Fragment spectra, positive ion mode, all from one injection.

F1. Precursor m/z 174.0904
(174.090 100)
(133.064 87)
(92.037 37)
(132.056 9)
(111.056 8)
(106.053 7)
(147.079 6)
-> By mass alone: 132.056 C7H6N3+. Retention 12.1 min.

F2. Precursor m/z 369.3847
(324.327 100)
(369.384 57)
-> [M+H]+ of C23H48N2O; probably Stearamidopropyl dimethylamine, CCCCCCCCCCCCCCCCCC(=O)NCCCN(C)C or a near isomer. Likely class: Fatty Acyls. Confidence 0.81. Retention 12.2 min.
Candidates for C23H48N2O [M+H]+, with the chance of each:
  Stearamidopropyl dimethylamine, CCCCCCCCCCCCCCCCCC(=O)NCCCN(C)C: 0.81
  not listed: 0.19
Assigned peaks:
  324.327: C21H42NO+ (loss of C2H7N)
  369.384: C23H49N2O+ (precursor)

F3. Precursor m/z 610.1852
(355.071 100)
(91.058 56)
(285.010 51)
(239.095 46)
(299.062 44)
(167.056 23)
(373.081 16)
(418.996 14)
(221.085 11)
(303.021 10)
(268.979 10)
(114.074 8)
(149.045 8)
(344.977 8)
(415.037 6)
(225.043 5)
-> Reads as siloxane background ion. Confidence 0.95. Retention 12.2 min.

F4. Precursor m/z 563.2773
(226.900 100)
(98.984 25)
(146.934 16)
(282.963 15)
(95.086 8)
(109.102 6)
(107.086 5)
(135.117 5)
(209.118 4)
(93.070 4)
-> By mass alone: 109.102 C8H13+, 107.086 C8H11+, 95.086 C7H11+. Retention 12.2 min.

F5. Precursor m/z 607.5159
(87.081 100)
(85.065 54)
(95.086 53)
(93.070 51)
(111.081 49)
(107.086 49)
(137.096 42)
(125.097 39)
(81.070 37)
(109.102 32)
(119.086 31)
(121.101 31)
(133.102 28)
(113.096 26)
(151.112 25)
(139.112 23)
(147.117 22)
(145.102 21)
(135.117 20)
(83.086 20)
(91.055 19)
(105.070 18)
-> By mass alone: 151.112 C10H15O+, 147.117 C11H15+, 145.102 C11H13+, 139.112 C9H15O+, 137.096 C9H13O+, 135.117 C10H15+, 125.097 C8H13O+, 121.101 C9H13+, 119.086 C9H11+, 113.096 C7H13O+, 111.081 C7H11O+, 109.102 C8H13+, 107.086 C8H11+, 105.070 C8H9+, 95.086 C7H11+, 93.070 C7H9+, 91.055 C7H7+, 87.081 C5H11O+, 85.065 C5H9O+, 83.086 C6H11+, 81.070 C6H9+. Possible markers: 91.055 (benzyl or tropylium). Tentative formulas, best first: C34H71O8+ (score 0.27, explains 100%); C35H67N4O4+ (score 0.14, explains 100%). Retention 12.3 min.

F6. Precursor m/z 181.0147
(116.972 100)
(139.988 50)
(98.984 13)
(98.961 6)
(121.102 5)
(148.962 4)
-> Reads as inorganic or metal-containing ion. This scan alone may not settle the call. Confidence 0.78. Retention 12.3 min.

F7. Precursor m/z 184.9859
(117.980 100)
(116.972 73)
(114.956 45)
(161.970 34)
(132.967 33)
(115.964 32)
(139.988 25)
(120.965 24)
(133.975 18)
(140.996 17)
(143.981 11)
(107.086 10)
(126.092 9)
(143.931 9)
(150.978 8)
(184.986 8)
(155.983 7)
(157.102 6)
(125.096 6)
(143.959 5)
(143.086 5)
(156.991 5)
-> Reads as inorganic or metal-containing ion. Confidence 0.80. Retention 12.3 min.

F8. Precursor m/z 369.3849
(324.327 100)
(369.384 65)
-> [M+H]+ of C23H48N2O; probably Stearamidopropyl dimethylamine, CCCCCCCCCCCCCCCCCC(=O)NCCCN(C)C or a near isomer. Likely class: Fatty Acyls. Confidence 0.81. Retention 12.3 min.
Candidates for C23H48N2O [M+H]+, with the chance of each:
  Stearamidopropyl dimethylamine, CCCCCCCCCCCCCCCCCC(=O)NCCCN(C)C: 0.81
  not listed: 0.19
Assigned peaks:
  324.327: C21H42NO+ (loss of C2H7N)
  369.384: C23H49N2O+ (precursor)

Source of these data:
Source given for the study: environmental samples
Instrument: Q Exactive
Material: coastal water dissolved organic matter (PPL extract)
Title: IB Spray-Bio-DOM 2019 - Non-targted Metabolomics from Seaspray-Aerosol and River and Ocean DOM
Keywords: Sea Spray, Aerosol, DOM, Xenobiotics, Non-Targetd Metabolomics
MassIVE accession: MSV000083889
